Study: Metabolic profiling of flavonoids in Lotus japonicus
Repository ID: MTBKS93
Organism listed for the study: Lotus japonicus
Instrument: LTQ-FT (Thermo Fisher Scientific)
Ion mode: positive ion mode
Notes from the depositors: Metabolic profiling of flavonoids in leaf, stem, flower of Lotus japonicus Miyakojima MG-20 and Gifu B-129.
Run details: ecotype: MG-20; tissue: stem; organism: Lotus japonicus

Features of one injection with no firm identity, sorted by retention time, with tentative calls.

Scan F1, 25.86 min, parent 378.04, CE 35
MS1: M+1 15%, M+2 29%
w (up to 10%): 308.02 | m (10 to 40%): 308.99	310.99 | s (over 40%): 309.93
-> Best ion formula, uncertain: C15H17Cl3N3O2+. What was isolated is the M+2 isotope of that ion.

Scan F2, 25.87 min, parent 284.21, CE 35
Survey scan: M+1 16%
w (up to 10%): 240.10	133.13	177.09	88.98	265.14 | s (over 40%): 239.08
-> Best ion formula, uncertain: C12H30NO6+. The call may need more than this one scan.

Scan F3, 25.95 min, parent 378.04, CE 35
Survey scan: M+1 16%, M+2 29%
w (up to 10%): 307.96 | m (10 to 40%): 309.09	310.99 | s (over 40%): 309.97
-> Best ion formula, uncertain: C15H17Cl3N3O2+. What was isolated is the M+2 isotope of that ion.

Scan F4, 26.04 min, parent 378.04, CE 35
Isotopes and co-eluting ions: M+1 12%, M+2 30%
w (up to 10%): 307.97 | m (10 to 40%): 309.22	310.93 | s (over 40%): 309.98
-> Best ion formula, uncertain: C15H17Cl3N3O2+. What was isolated is the M+2 isotope of that ion.

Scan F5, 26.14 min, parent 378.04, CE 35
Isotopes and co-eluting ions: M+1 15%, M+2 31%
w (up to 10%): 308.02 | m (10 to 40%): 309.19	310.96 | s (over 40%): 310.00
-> Best ion formula, uncertain: C15H17Cl3N3O2+. What was isolated is the M+2 isotope of that ion.

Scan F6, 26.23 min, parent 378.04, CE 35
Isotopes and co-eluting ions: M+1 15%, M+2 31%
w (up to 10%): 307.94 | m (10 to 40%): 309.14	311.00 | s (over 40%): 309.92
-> Best ion formula, uncertain: C15H17Cl3N3O2+. What was isolated is the M+2 isotope of that ion.

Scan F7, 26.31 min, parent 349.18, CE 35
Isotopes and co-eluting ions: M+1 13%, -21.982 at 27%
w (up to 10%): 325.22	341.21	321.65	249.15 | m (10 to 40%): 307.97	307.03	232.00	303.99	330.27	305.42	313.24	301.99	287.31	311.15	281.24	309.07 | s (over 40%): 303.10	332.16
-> Best ion formula, uncertain: C12H25N6O6+. The call may need more than this one scan.

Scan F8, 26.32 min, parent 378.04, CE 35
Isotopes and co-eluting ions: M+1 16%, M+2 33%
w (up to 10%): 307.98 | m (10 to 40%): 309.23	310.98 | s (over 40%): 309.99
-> Best ion formula, uncertain: C15H17Cl3N3O2+. What was isolated is the M+2 isotope of that ion.

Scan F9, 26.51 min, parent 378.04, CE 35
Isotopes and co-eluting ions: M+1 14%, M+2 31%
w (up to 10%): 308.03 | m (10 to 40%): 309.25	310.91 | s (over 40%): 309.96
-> Best ion formula, uncertain: C15H17Cl3N3O2+. What was isolated is the M+2 isotope of that ion.

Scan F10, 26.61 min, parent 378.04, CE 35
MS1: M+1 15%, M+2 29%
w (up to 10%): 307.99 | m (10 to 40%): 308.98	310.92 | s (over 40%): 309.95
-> Best ion formula, uncertain: C15H17Cl3N3O2+. What was isolated is the M+2 isotope of that ion.

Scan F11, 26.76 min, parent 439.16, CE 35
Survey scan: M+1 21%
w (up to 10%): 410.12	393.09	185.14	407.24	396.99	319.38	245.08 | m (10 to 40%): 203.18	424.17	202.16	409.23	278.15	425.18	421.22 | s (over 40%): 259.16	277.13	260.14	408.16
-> Best ion formula, uncertain: C21H27O10+. The call may need more than this one scan.

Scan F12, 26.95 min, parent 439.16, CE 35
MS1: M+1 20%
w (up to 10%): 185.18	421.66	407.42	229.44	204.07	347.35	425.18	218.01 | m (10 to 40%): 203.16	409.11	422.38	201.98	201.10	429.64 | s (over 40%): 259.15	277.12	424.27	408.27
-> Best ion formula, uncertain: C21H27O10+. The call may need more than this one scan.

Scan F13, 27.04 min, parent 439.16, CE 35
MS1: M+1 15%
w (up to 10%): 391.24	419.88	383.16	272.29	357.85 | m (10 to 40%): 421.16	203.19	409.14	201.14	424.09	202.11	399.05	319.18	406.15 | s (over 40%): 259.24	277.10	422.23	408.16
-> Best ion formula, uncertain: C21H27O10+. The call may need more than this one scan.

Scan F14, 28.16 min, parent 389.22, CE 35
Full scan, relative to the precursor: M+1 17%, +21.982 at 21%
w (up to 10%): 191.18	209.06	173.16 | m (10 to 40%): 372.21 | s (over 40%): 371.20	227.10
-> Best ion formula, uncertain: C19H33O8+. The call may need more than this one scan.

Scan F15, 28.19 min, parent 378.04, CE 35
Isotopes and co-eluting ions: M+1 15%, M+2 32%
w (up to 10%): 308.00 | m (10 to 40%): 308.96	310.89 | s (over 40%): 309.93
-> Best ion formula, uncertain: C15H17Cl3N3O2+. What was isolated is the M+2 isotope of that ion.

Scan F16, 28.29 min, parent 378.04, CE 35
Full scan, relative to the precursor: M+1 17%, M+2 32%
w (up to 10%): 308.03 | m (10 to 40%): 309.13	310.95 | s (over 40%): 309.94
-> Best ion formula, uncertain: C15H17Cl3N3O2+. What was isolated is the M+2 isotope of that ion.

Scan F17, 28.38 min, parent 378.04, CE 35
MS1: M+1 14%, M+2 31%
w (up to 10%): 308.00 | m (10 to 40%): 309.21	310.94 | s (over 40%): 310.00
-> Best ion formula, uncertain: C15H17Cl3N3O2+. What was isolated is the M+2 isotope of that ion.

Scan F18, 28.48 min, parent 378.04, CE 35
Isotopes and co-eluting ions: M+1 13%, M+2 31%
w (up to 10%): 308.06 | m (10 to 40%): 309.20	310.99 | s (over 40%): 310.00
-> Best ion formula, uncertain: C15H17Cl3N3O2+. What was isolated is the M+2 isotope of that ion.

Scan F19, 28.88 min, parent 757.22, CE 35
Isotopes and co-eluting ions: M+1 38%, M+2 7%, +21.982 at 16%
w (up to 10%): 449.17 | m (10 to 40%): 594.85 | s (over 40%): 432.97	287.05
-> The ion is C33H41O20+. This scan alone may not settle the call.

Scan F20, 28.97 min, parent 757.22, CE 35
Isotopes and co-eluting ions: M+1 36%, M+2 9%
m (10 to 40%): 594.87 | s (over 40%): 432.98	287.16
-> The ion is C33H41O20+. This scan alone may not settle the call.

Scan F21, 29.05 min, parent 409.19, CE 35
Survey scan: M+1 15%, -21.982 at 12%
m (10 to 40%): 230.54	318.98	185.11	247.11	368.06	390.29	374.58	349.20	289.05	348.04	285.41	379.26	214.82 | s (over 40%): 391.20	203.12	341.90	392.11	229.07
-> Best ion formula, uncertain: C21H29O8+. The call may need more than this one scan.

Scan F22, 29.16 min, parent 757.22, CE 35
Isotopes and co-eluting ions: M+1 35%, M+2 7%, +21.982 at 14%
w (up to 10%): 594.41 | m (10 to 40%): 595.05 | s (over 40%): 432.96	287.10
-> The ion is C33H41O20+. This scan alone may not settle the call.

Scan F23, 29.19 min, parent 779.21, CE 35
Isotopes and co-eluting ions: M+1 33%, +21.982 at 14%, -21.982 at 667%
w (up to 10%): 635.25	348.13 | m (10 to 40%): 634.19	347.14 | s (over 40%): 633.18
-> C33H40NaO20+; most likely C33H40O20 as [M+Na]+. No structure assigned. Another ion of the same compound would help confirm this.

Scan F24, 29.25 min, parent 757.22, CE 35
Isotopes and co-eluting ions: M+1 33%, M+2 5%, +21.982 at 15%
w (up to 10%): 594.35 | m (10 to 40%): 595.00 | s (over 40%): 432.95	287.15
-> The ion is C33H41O20+. This scan alone may not settle the call.

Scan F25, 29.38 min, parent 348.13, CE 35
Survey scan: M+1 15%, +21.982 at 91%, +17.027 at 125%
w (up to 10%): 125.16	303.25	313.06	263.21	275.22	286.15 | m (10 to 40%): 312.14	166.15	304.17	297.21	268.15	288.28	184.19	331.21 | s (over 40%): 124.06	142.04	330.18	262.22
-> Best ion formula, uncertain: C14H22NO9+. The call may need more than this one scan.
